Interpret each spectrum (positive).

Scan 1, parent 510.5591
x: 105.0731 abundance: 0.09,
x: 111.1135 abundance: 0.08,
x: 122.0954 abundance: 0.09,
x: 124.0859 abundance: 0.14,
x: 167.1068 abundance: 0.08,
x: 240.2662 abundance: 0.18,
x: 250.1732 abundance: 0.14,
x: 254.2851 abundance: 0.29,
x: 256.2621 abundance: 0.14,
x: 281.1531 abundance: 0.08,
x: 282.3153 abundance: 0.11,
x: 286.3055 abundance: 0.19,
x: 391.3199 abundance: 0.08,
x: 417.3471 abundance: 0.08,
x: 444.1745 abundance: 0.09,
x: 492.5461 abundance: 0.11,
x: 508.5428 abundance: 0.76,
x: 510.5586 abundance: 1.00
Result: Tentative composition C34H72NO+. It comes off at 511 s.

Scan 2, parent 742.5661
x: 117.0689 abundance: 0.05 id: C9H9+,
x: 124.0864 abundance: 0.12,
x: 135.1180 abundance: 0.06,
x: 184.0715 abundance: 1.00 id: C5H15NO4P+,
x: 185.0752 abundance: 0.11,
x: 341.3101 abundance: 0.04,
x: 417.2580 abundance: 0.04,
x: 482.3462 abundance: 0.05,
x: 556.5104 abundance: 0.05,
x: 599.4980 abundance: 0.07 id: C39H67O4+,
x: 601.5172 abundance: 0.08 id: C39H69O4+,
x: 602.5317 abundance: 0.04,
x: 603.5354 abundance: 0.36 id: C39H71O4+,
x: 604.5373 abundance: 0.14,
x: 605.5498 abundance: 0.13 id: C39H73O4+,
x: 683.4952 abundance: 0.05 id: C39H72O7P+,
x: 740.5719 abundance: 0.06,
x: 742.5687 abundance: 0.10 id: precursor
Result: A weak lead: PC O-34:3, C42H80NO7P, [M+H]+. It comes off at 551 s.

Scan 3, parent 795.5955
x: 113.0962 abundance: 0.06 id: C7H13O+,
x: 138.0633 abundance: 0.15,
x: 164.0078 abundance: 0.08,
x: 180.1759 abundance: 0.06,
x: 184.0728 abundance: 1.00 id: C5H15NO4P+,
x: 185.0733 abundance: 0.13,
x: 222.1574 abundance: 0.09,
x: 251.1612 abundance: 0.19,
x: 313.2674 abundance: 0.06,
x: 363.2859 abundance: 0.07,
x: 413.2706 abundance: 0.06,
x: 460.3701 abundance: 0.25,
x: 460.4436 abundance: 0.05,
x: 494.5712 abundance: 0.07,
x: 508.5407 abundance: 0.12 id: C34H70NO+,
x: 606.5408 abundance: 0.09 id: C38H72NO4+,
x: 654.5656 abundance: 0.06,
x: 736.5448 abundance: 0.06
Result: A weak lead: SM 40:5;O3, C45H83N2O7P, [M+H]+. It comes off at 575 s.

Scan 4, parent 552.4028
x: 121.0643 abundance: 0.12 id: C8H9O+,
x: 127.0396 abundance: 0.11 id: C6H7O3+,
x: 137.1336 abundance: 0.12,
x: 155.0130 abundance: 0.20,
x: 177.1126 abundance: 0.13,
x: 257.2482 abundance: 0.12 id: C16H33O2+,
x: 266.2803 abundance: 0.12,
x: 284.2525 abundance: 0.30,
x: 314.2330 abundance: 0.19 id: C17H32NO4+,
x: 315.2341 abundance: 0.11,
x: 362.2841 abundance: 0.12,
x: 380.3880 abundance: 0.23 id: C25H50NO+,
x: 411.3819 abundance: 1.00 id: C26H51O3+,
x: 412.3810 abundance: 0.66,
x: 494.5678 abundance: 0.14,
x: 550.4089 abundance: 0.25,
x: 550.6320 abundance: 0.17,
x: 552.4085 abundance: 0.11
Result: Tentative composition C28H59NO7P+. A better scan would help confirm this. It comes off at 534 s.

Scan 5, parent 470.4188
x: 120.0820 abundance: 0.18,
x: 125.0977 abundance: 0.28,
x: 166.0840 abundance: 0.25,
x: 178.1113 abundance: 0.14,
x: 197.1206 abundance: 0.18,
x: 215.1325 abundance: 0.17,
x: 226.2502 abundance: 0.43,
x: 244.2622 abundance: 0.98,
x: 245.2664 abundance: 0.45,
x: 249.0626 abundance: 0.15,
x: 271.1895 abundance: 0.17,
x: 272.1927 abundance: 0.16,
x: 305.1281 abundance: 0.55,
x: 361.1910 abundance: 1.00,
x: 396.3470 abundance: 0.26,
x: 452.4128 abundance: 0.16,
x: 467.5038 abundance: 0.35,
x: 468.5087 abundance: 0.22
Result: Tentative composition C28H56NO4+. Much of the strong signal is not assigned to this ion. It comes off at 550 s.

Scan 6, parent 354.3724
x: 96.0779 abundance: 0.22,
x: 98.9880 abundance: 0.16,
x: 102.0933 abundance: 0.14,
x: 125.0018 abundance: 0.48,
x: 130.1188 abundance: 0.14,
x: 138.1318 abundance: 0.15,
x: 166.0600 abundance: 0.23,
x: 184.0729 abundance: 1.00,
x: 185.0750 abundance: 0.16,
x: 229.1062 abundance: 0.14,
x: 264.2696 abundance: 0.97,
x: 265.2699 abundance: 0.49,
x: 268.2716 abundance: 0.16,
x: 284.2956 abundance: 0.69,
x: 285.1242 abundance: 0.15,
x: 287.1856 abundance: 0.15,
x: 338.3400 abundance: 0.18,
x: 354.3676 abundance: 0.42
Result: No formula scored well. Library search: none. It comes off at 580 s.

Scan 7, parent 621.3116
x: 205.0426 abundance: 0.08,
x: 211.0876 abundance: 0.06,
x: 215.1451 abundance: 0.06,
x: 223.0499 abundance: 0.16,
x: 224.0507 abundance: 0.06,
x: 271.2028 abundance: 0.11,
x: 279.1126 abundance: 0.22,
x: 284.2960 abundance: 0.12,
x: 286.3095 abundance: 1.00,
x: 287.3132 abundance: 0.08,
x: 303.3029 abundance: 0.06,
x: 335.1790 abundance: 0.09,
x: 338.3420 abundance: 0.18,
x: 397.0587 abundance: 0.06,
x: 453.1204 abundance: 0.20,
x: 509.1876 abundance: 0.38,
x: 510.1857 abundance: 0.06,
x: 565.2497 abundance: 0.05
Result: Tentative composition C33H51O7P2+. A better scan would help confirm this. Much of the strong signal is not assigned to this ion. It comes off at 566 s.

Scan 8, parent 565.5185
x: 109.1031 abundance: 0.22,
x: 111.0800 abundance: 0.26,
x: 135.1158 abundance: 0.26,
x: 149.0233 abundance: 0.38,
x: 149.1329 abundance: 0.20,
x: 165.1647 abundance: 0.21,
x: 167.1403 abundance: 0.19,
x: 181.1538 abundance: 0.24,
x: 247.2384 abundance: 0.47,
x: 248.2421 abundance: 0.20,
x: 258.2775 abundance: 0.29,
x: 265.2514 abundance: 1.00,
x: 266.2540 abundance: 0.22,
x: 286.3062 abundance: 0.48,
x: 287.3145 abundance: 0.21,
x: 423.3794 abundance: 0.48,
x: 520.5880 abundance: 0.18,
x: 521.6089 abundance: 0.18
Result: Tentative composition C36H69O4+. A better scan would help confirm this. Much of the strong signal is not assigned to this ion. It comes off at 527 s.

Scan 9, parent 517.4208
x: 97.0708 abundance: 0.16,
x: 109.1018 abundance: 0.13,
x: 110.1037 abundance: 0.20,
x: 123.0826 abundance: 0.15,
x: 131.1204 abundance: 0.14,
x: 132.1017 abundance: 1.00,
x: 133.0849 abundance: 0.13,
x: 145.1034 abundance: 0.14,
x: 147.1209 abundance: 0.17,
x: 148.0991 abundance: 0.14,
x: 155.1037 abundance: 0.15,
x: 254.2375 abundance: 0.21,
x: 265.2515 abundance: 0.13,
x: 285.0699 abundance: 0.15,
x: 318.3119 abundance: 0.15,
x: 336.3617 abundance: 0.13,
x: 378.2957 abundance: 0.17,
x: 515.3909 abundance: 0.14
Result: By mass alone: 109.1018 C8H13+. No formula scored well. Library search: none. It comes off at 515 s.

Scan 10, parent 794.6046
x: 150.0870 abundance: 0.04,
x: 184.0714 abundance: 1.00 id: C5H15NO4P+,
x: 185.0743 abundance: 0.15,
x: 222.1869 abundance: 0.04,
x: 494.5609 abundance: 0.06 id: C34H72N+,
x: 495.5653 abundance: 0.11,
x: 508.3699 abundance: 0.04,
x: 508.5413 abundance: 0.08 id: C34H70NO+,
x: 509.5482 abundance: 0.07,
x: 605.5479 abundance: 0.06 id: C39H73O4+,
x: 606.5577 abundance: 0.08,
x: 733.5251 abundance: 0.05,
x: 735.5283 abundance: 0.07 id: C43H76O7P+,
x: 737.4812 abundance: 0.05,
x: 794.5984 abundance: 0.13 id: precursor
Result: Likely the lipid PC O-38:5 (C46H84NO7P, [M+H]+). It comes off at 531 s.

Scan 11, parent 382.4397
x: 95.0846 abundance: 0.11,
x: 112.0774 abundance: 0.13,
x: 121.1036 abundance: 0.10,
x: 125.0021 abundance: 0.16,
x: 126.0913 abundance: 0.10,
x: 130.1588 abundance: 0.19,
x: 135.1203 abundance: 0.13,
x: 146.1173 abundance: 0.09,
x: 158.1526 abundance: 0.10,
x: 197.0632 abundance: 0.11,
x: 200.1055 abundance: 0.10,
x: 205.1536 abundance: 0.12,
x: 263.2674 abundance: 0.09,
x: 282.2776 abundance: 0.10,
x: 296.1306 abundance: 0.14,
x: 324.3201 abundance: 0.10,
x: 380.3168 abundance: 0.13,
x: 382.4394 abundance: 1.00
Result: By mass alone: 130.1588 C8H20N+, 126.0913 C7H12NO+, 95.0846 C7H11+. No formula scored well. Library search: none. It comes off at 548 s.

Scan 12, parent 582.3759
x: 118.0862 abundance: 0.11 id: C5H12NO2+,
x: 142.1224 abundance: 0.12 id: C8H16NO+,
x: 155.0135 abundance: 0.14,
x: 173.0188 abundance: 0.19,
x: 184.0685 abundance: 0.12,
x: 212.0943 abundance: 0.17,
x: 212.1632 abundance: 0.15 id: C12H22NO2+,
x: 215.1848 abundance: 0.12,
x: 233.1706 abundance: 0.12,
x: 252.1812 abundance: 0.11 id: C11H26NO5+,
x: 264.2639 abundance: 0.15,
x: 286.3121 abundance: 0.18,
x: 321.2038 abundance: 0.16,
x: 325.2085 abundance: 0.21,
x: 397.3661 abundance: 1.00 id: C25H49O3+,
x: 398.3736 abundance: 0.27,
x: 399.3693 abundance: 0.20,
x: 441.8189 abundance: 0.11
Result: Tentative composition C28H57NO9P+. A better scan would help confirm this. It comes off at 487 s.

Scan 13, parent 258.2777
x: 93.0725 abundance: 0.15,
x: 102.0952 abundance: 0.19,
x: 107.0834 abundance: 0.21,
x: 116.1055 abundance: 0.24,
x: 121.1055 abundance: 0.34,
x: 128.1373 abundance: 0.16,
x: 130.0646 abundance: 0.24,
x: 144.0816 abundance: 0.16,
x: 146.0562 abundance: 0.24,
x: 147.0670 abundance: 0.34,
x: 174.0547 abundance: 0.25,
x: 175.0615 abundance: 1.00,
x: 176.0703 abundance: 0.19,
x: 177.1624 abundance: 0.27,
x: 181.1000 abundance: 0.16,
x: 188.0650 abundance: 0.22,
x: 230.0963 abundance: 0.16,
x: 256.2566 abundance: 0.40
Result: Tentative composition C16H36NO+. Much of the strong signal is not assigned to this ion. It comes off at 488 s.

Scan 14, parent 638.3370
x: 223.0518 abundance: 0.16,
x: 264.2639 abundance: 0.13,
x: 271.2034 abundance: 0.25 id: C19H27O+,
x: 279.1139 abundance: 0.48,
x: 286.3091 abundance: 0.34 id: C18H40NO+,
x: 298.3078 abundance: 0.37 id: C19H40NO+,
x: 301.1370 abundance: 0.18,
x: 321.3144 abundance: 0.21 id: C22H41O+,
x: 335.1743 abundance: 0.69,
x: 336.1761 abundance: 0.16,
x: 338.3422 abundance: 0.41 id: C22H44NO+,
x: 339.3447 abundance: 0.15,
x: 509.1838 abundance: 1.00 id: C25H35O7P2+,
x: 510.1912 abundance: 0.27 id: C25H36O7P2+•,
x: 565.2485 abundance: 0.63 id: C29H43O7P2+,
x: 566.2541 abundance: 0.22,
x: 621.3095 abundance: 0.41 id: C33H51O7P2+,
x: 622.3105 abundance: 0.21
Result: Tentative composition C33H54NO7P2+. It comes off at 566 s.

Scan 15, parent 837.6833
x: 184.0722 abundance: 1.00 id: C5H15NO4P+,
x: 185.0749 abundance: 0.24,
x: 186.0767 abundance: 0.10,
x: 361.2656 abundance: 0.08,
x: 451.3696 abundance: 0.08,
x: 482.5196 abundance: 0.07,
x: 492.4819 abundance: 0.10,
x: 494.5651 abundance: 0.08 id: C34H72N+,
x: 576.4941 abundance: 0.06,
x: 774.5390 abundance: 0.10,
x: 776.5968 abundance: 0.08,
x: 778.6013 abundance: 0.07,
x: 779.4833 abundance: 0.06,
x: 780.5856 abundance: 0.11,
x: 834.5941 abundance: 0.11,
x: 835.6000 abundance: 0.09,
x: 835.6609 abundance: 0.12,
x: 837.6776 abundance: 0.18 id: precursor
Result: A weak lead: SM 44:4;O2, C49H93N2O6P, [M+H]+. A better scan would help confirm this. It comes off at 558 s.

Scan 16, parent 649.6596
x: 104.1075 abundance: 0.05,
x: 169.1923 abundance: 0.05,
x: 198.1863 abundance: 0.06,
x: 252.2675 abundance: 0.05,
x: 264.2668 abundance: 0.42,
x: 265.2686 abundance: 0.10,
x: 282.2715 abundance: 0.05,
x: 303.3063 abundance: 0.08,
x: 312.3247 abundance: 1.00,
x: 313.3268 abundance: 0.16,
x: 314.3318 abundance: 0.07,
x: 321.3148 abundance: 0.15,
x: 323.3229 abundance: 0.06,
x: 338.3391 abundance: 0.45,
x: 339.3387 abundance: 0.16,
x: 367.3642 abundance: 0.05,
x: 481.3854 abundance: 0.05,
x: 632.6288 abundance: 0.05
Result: By mass alone: 104.1075 C5H14NO+. Formula candidates: C42H85N2O2+, score 0.23. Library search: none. It comes off at 574 s.

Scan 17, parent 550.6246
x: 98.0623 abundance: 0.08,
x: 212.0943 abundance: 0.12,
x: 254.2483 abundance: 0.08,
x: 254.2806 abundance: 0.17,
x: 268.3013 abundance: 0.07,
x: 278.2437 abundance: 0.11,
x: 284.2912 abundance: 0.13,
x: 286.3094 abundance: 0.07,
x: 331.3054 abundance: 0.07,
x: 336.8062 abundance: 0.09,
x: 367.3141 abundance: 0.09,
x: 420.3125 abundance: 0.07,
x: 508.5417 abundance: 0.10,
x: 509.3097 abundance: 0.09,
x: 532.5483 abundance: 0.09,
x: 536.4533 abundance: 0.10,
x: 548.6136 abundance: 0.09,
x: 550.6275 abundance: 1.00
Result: Tentative composition C38H80N+. It comes off at 572 s.

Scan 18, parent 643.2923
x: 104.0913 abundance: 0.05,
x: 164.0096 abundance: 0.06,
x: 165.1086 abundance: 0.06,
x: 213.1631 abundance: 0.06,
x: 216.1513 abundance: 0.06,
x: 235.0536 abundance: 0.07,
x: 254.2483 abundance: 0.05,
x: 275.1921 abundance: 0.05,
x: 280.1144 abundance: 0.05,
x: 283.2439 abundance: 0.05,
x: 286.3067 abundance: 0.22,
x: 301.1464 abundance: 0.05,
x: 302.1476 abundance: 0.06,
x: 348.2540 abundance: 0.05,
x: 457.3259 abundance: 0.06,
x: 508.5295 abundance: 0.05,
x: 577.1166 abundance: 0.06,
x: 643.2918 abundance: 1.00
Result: Tentative composition C33H50NaO7P2+. This ion alone may not settle the call. It comes off at 556 s.

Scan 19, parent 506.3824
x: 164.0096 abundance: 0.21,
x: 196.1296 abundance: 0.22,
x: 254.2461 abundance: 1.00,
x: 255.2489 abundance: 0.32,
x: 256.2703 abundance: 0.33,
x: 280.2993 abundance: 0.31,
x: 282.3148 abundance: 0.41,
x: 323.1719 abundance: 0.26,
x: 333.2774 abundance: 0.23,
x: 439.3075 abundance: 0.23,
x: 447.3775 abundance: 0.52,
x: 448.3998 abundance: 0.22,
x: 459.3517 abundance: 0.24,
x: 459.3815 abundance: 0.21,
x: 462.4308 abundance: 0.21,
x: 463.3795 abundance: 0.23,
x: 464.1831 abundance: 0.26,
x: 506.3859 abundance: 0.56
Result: Tentative composition C30H52NO5+. It comes off at 556 s.

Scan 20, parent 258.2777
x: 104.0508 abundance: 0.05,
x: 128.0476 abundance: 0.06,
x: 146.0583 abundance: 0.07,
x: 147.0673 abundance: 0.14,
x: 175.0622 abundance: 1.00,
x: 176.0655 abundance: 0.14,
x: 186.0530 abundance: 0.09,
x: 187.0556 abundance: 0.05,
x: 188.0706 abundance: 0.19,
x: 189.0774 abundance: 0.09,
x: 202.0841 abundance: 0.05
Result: Tentative composition C16H36NO+. Much of the strong signal is not assigned to this ion. It comes off at 553 s.

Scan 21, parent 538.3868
x: 95.0912 abundance: 0.07,
x: 104.1069 abundance: 0.07 id: C5H14NO+,
x: 109.1017 abundance: 0.08 id: C8H13+,
x: 124.0207 abundance: 0.06,
x: 135.1156 abundance: 0.22 id: C10H15+,
x: 149.1350 abundance: 0.06,
x: 155.0071 abundance: 0.06,
x: 184.0733 abundance: 0.08 id: C5H15NO4P+,
x: 216.0598 abundance: 0.12,
x: 247.2479 abundance: 0.09,
x: 265.2483 abundance: 0.11,
x: 267.1553 abundance: 0.06,
x: 286.3069 abundance: 0.06,
x: 366.3763 abundance: 0.16,
x: 367.3792 abundance: 0.09,
x: 397.3672 abundance: 1.00 id: C25H49O3+,
x: 398.3708 abundance: 0.36,
x: 399.3705 abundance: 0.12
Result: Tentative composition C27H57NO7P+. Likely class: Glycerophospholipids. A better scan would help confirm this. It comes off at 508 s.

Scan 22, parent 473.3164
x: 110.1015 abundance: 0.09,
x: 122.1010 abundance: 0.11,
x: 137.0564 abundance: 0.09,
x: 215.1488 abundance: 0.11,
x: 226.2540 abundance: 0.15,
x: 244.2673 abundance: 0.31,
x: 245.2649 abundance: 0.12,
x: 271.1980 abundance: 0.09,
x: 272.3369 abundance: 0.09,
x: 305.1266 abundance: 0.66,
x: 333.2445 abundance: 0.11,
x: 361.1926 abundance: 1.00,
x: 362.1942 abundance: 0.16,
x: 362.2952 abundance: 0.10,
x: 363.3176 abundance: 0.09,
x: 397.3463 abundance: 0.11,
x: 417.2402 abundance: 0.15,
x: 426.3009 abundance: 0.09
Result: Tentative composition C29H46O3P+. A better scan would help confirm this. Much of the strong signal is not assigned to this ion. It comes off at 550 s.

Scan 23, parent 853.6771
x: 95.0874 abundance: 0.09,
x: 184.0718 abundance: 1.00 id: C5H15NO4P+,
x: 184.1222 abundance: 0.10,
x: 185.0773 abundance: 0.13,
x: 198.1922 abundance: 0.11,
x: 287.3131 abundance: 0.13,
x: 469.3838 abundance: 0.10,
x: 494.5587 abundance: 0.33,
x: 510.5708 abundance: 0.10,
x: 597.3771 abundance: 0.10 id: C32H56NO7P+•,
x: 782.5789 abundance: 0.09,
x: 791.5786 abundance: 0.10,
x: 794.5985 abundance: 0.11 id: C46H85NO7P+,
x: 807.9792 abundance: 0.16,
x: 849.5292 abundance: 0.10,
x: 850.6434 abundance: 0.09,
x: 851.6856 abundance: 0.10,
x: 853.6707 abundance: 0.28 id: precursor
Result: Tentative composition C49H94N2O7P+. It comes off at 533 s.

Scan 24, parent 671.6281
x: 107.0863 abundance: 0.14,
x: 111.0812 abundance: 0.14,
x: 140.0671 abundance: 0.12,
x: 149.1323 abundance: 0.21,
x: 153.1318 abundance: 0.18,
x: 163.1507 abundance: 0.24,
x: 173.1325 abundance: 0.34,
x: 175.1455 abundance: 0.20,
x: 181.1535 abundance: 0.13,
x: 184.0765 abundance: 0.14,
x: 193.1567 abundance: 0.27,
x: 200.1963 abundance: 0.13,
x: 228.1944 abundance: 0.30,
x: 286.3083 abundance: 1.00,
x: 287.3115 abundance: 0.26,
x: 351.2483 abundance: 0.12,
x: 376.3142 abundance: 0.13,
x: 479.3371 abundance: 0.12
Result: By mass alone: 173.1325 C13H17+, 149.1323 C11H17+, 111.0812 C7H11O+, 107.0863 C8H11+. Formula candidates: C40H83N2O5+, score 0.11. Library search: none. It comes off at 502 s.

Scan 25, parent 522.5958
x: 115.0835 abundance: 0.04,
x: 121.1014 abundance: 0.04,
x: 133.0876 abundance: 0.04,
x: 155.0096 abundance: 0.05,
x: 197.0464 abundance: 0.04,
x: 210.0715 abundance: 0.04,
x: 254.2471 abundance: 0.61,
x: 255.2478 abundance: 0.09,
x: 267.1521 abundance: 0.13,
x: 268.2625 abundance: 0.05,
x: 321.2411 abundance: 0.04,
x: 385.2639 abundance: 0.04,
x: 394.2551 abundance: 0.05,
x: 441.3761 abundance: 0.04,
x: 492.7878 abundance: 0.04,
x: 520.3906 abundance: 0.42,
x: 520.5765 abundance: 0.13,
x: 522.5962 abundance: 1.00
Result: Tentative composition C36H76N+. A better scan would help confirm this. It comes off at 557 s.

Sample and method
Organism or sample type: Homo sapiens
Mass spectrometer: maXis
Study design: Sputum from cystic fibrosis patients was cultured at different pH values (5 to 8.5) to see how pH changes the sputum metabolome. Each patient sample is compared across the pH series, with uncultured sputum and a control series (Con) also included.
Clinical group: cystic fibrosis
Dose: pH 7.5
Material: cystic fibrosis sputum
Treatment: culture in medium at set pH
Dataset: WinCF pH Experiment Dec 2015
